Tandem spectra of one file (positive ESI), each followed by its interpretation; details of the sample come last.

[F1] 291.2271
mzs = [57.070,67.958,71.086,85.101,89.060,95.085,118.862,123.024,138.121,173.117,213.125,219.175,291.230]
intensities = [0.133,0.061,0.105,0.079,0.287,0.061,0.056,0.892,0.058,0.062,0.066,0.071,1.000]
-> Low-mass fragments fit 95.085 C7H11+, 89.060 C4H9O2+, 85.101 C6H13+, 71.086 C5H11+, 57.070 C4H9+. No formula scored well. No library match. Retention 5.3 min.

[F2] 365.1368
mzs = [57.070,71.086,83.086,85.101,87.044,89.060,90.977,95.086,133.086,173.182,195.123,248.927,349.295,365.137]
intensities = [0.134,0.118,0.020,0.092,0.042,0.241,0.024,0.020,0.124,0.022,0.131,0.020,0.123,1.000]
assignment = ["C4H9+","C5H11+","C6H11+","C6H13+","C4H7O2+","","","C7H11+","","","","","","C20H22NaO5+ precursor"]
-> Tentative composition C20H22NaO5+. Confidence 0.51. Retention 5.2 min.

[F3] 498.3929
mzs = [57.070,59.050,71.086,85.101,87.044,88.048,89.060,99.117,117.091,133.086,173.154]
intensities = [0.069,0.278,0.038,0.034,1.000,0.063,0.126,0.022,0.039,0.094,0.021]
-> Low-mass fragments fit 89.060 C4H9O2+, 87.044 C4H7O2+, 59.050 C3H7O+, 57.070 C4H9+. Ranked ion formulas (unconfirmed): C32H52NO3+ (score 0.36, explains 80%); C25H57NO6P+ (score 0.08, explains 82%). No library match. Retention 5.2 min.

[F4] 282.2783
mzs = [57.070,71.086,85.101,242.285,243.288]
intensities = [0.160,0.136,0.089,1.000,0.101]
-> Ranked ion formulas (unconfirmed): C18H36NO+ (score 0.51, explains 85%). If C18H36NO+: fragments: 85.101 C6H13+, 71.086 C5H11+, 57.070 C4H9+. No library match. Retention 5.2 min.

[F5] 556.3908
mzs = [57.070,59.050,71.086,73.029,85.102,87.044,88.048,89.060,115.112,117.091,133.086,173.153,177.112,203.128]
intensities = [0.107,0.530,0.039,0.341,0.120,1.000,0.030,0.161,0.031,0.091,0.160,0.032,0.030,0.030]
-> Low-mass fragments fit 89.060 C4H9O2+, 87.044 C4H7O2+, 85.102 C6H13+, 73.029 C3H5O2+, 59.050 C3H7O+, 57.070 C4H9+. No formula scored well. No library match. Retention 5.3 min.

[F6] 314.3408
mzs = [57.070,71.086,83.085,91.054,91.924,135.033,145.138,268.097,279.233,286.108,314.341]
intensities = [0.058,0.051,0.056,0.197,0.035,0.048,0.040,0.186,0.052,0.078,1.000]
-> Low-mass fragments fit 91.054 C7H7+, 83.085 C6H11+, 71.086 C5H11+, 57.070 C4H9+. No formula scored well. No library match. Retention 5.3 min.

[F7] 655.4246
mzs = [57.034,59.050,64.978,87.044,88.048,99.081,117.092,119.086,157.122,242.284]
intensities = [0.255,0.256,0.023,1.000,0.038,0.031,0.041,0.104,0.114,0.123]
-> Low-mass fragments fit 119.086 C9H11+, 87.044 C4H7O2+, 59.050 C3H7O+, 57.034 C3H5O+. No formula scored well. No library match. Retention 5.3 min.

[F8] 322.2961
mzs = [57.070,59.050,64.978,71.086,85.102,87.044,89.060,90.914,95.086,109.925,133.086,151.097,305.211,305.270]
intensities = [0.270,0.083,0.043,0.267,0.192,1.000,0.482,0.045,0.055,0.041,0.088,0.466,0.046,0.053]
assignment = ["C4H9+","C3H7O+","","C5H11+","C6H13+","C4H7O2+","","","C7H11+","","","C6H15O4+","","C17H37O4+ (loss of NH3)"]
-> Tentatively 2-[2-(2-undecoxyethoxy)ethoxy]ethanol, CCCCCCCCCCCOCCOCCOCCO or a related isomer (C17H36O4, [M+NH4]+). Likely class: Organooxygen compounds. Confidence 0.50. Retention 5.3 min.
Ranked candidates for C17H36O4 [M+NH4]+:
2-[2-(2-undecoxyethoxy)ethoxy]ethanol, CCCCCCCCCCCOCCOCCOCCO (0.39)
other (0.61)

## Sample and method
Mass spectrometer: Q Exactive
Study design: Metabolic profiling of a molecule named 94NPD1 related to kulomo, from the sea hare-like mollusc Philinopsis speciosa. The run set holds one sample together with blanks and a standard mix.
Method: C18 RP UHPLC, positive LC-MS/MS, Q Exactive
Run type: blank
Project: Kulomo-related molecule 94NPD1
Accession: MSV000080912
